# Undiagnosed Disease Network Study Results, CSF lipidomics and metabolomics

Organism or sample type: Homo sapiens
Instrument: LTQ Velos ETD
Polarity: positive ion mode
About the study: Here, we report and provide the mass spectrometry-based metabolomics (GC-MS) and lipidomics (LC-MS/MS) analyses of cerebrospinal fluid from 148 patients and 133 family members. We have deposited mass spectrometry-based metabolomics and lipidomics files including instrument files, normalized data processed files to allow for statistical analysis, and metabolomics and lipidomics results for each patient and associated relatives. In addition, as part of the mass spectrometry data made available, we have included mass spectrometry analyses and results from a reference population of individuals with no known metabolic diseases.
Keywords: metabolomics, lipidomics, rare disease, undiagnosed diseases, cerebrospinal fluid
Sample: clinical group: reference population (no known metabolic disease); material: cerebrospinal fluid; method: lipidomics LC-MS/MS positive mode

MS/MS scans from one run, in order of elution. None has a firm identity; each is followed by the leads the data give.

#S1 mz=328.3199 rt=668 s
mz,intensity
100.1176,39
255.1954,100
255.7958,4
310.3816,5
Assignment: Ion formula C20H42NO2+; adduct and structure open. Much of the strong signal is not assigned to this ion.

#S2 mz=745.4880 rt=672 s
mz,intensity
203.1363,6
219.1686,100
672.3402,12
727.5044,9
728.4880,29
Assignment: Tentative composition C44H65N4O6+. This ion alone may not settle the call.

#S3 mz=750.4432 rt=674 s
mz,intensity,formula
314.0799,42,C20H12NO3+
370.1500,13,C18H23N2NaO5+•
532.2427,100,
533.2113,14,
588.3082,8,C37H43NNaO4+ loss of C7H18N2O2
Assignment: Ion C44H61N3NaO6+, likely [M+Na]+ of C44H61N3O6; structure open. This scan alone may not settle the call.
Structure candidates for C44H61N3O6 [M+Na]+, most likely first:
  CC(C)(C)c1cc(Cn2c(=O)n(Cc3cc(C(C)(C)C)c(O)c(C(C)(C)C)c3)c(=O)n(Cc3cc(C(C)(C)C)c(O)c(C(C)(C)C)c3)c2=O)ccc1O 0.17
  other 0.83

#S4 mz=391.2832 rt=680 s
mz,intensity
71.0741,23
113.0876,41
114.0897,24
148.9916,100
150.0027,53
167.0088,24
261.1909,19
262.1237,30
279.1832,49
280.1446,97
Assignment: Tentative composition C24H39O4+. This scan alone may not settle the call. Much of the strong signal is not assigned to this ion.

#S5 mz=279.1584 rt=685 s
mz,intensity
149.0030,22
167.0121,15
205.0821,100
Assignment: Ion formula C16H23O4+; adduct and structure open. This scan alone may not settle the call. Much of the strong signal is not assigned to this ion.

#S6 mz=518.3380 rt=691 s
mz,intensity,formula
92.0928,4,
160.1719,4,
195.1824,5,
277.0555,5,
284.2129,5,
304.3082,5,
389.1863,100,C22H30O4P+ loss of C8H19N
445.2491,72,C26H38O4P+ loss of C4H11N
451.8779,5,
501.3123,40,C30H46O4P+ loss of NH3
Assignment: Tentative composition C30H49NO4P+. This ion alone may not settle the call.

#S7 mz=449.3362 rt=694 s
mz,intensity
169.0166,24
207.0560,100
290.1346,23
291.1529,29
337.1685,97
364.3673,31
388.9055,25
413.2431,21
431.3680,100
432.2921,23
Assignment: Tentative composition C26H45N2O4+. This scan alone may not settle the call. Much of the strong signal is not assigned to this ion.

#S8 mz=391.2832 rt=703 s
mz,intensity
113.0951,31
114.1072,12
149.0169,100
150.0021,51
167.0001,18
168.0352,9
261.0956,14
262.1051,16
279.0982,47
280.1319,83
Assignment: Ion formula C24H39O4+; adduct and structure open. This scan alone may not settle the call. Much of the strong signal is not assigned to this ion.
